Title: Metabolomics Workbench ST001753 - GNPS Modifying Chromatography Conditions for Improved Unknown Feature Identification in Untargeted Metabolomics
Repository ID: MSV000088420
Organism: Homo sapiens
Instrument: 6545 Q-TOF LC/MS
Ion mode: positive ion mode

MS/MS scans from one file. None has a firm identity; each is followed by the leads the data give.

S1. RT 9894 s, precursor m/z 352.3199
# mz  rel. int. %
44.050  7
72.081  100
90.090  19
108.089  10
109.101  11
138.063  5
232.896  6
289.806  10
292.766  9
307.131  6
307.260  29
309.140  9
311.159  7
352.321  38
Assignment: Small ions: 109.101 C8H13+, 72.081 C4H10N+, 44.050 C2H6N+. Candidate ion formulas, none certain: C22H42NO2+ (30% of fragment height). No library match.

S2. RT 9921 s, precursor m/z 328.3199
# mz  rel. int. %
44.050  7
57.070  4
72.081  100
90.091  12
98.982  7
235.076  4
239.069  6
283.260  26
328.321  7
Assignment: Ion formula probably C20H42NO2+. The call may need more than this one scan.
Candidates for C20H41NO2 [M+H]+, with the chance of each: 1-(dimethylamino)ethyl hexadecanoate, CCCCCCCCCCCCCCCC(=O)OC(C)N(C)C, p=0.12; 2-(dimethylamino)ethyl hexadecanoate, CCCCCCCCCCCCCCCC(=O)OCCN(C)C, p=0.09; not listed, p=0.79

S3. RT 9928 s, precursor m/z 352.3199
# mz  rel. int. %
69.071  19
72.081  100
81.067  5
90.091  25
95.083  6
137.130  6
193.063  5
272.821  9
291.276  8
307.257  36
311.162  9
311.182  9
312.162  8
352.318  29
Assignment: Small ions: 90.091 C4H12NO+, 72.081 C4H10N+. No formula scored well. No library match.

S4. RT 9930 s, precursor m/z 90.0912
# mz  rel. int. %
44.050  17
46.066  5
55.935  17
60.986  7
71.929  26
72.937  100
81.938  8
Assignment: Precursor loses C2H6O to 44.050. Fragments: 46.066 C2H8N+, 44.050 C2H6N+. Ion formula C4H12NO+; adduct and structure open. Some main peaks are unassigned, so the spectrum may be mixed.

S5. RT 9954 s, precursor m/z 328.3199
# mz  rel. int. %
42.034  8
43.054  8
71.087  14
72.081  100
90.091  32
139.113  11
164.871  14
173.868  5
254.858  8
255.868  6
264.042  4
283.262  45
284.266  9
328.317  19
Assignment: Precursor loses C2H7N to 283.262. Ion formula probably C20H42NO2+. The call may need more than this one scan.
Candidates for C20H41NO2 [M+H]+, with the chance of each: 1-(dimethylamino)ethyl hexadecanoate, CCCCCCCCCCCCCCCC(=O)OC(C)N(C)C, p=0.12; 2-(dimethylamino)ethyl hexadecanoate, CCCCCCCCCCCCCCCC(=O)OCCN(C)C, p=0.09; not listed, p=0.79

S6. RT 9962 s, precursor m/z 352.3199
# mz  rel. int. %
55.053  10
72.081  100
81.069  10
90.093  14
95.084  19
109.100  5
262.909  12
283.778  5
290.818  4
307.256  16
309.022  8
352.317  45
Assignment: Ion formula C22H42NO2+; adduct and structure open. A better scan would help confirm this.

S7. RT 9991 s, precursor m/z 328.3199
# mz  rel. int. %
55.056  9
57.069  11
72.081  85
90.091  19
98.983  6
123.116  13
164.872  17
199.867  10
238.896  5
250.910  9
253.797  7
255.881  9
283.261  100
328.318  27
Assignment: Ion formula probably C20H42NO2+. The call may need more than this one scan.

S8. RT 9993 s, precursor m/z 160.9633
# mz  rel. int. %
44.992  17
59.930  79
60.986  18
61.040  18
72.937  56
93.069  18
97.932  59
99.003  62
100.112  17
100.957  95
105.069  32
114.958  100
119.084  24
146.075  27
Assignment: Likely inorganic or metal-containing ion. A better scan would help confirm this.

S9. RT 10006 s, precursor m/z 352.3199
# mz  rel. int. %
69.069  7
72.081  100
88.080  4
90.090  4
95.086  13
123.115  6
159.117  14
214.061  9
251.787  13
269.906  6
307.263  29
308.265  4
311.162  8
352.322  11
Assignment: Precursor loses C2H7N to 307.263. Ion formula C22H42NO2+; adduct and structure open. A better scan would help confirm this.

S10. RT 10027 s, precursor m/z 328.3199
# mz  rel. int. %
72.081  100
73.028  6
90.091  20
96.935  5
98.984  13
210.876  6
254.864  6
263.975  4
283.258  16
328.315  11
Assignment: Ion formula probably C20H42NO2+. The call may need more than this one scan.
Candidates for C20H41NO2 [M+H]+, with the chance of each: 1-(dimethylamino)ethyl hexadecanoate, CCCCCCCCCCCCCCCC(=O)OC(C)N(C)C, p=0.13; 2-(dimethylamino)ethyl hexadecanoate, CCCCCCCCCCCCCCCC(=O)OCCN(C)C, p=0.10; not listed, p=0.77

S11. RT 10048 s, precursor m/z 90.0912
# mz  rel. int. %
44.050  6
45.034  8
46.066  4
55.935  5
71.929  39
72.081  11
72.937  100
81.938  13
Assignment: Precursor loses H2O to 72.081. Assigned ions: 72.081 C4H10N+, 45.034 C2H5O+, 44.050 C2H6N+. Ion formula C4H12NO+; adduct and structure open. Some main peaks are unassigned, so the spectrum may be mixed.

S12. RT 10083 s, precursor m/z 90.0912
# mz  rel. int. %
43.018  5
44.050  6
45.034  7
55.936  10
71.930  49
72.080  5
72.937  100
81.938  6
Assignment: Main product ions: 45.034 C2H5O+, 44.050 C2H6N+, 43.018 C2H3O+. Ion formula C4H12NO+; adduct and structure open. Some main peaks are unassigned, so the spectrum may be mixed.

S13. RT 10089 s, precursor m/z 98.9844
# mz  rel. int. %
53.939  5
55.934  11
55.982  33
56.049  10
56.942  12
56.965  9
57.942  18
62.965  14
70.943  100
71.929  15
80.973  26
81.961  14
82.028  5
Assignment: Likely inorganic or metal-containing ion.

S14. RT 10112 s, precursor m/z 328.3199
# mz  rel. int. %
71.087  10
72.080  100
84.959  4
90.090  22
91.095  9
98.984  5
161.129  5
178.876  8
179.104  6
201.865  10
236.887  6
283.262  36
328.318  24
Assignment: Precursor loses C2H7N to 283.262. Ion formula probably C20H42NO2+. The call may need more than this one scan.
Candidates for C20H41NO2 [M+H]+, with the chance of each: 1-(dimethylamino)ethyl hexadecanoate, CCCCCCCCCCCCCCCC(=O)OC(C)N(C)C, p=0.13; 2-(dimethylamino)ethyl hexadecanoate, CCCCCCCCCCCCCCCC(=O)OCCN(C)C, p=0.10; not listed, p=0.77

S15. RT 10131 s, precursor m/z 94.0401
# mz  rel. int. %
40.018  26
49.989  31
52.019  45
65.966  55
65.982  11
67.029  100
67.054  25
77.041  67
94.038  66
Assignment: Precursor loses HCN to 67.029. Small ions: 67.029 C3H3N2+, 40.018 C2H2N+. No formula scored well. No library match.

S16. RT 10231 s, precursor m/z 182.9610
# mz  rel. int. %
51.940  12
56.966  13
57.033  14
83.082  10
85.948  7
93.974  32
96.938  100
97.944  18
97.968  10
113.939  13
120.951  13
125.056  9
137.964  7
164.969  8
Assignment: Likely inorganic or metal-containing ion.

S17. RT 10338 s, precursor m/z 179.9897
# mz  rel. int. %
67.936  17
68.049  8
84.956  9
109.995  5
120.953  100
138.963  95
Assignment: Likely inorganic or metal-containing ion.

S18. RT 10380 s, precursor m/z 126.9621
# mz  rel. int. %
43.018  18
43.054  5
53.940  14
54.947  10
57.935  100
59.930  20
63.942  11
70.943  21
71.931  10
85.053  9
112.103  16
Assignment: Likely inorganic or metal-containing ion.

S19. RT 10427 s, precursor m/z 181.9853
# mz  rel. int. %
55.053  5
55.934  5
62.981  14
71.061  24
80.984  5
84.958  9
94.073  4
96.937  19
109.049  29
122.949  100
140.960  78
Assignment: No formula scored well. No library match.
